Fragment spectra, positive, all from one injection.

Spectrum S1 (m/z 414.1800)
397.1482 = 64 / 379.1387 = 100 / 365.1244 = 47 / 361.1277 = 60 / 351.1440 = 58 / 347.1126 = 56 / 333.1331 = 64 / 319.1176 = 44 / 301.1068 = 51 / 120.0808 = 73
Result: Reads as metal adduct ion. (p = 0.74). Observed at 5.0 min.

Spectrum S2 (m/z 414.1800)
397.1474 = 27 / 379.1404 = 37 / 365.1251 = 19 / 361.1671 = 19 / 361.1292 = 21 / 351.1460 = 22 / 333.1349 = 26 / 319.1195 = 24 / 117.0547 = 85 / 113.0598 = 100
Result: Reads as metal adduct ion. (p = 0.67). Observed at 5.1 min.

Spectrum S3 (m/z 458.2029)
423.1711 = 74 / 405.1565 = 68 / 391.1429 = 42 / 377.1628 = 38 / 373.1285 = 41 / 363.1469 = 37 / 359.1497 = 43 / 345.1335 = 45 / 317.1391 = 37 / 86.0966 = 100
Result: Composition C21H32NO10+; not identified further. A better scan would help confirm this. Observed at 5.0 min.

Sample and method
Source given for the study: environmental samples
MS platform: Q Exactive
Run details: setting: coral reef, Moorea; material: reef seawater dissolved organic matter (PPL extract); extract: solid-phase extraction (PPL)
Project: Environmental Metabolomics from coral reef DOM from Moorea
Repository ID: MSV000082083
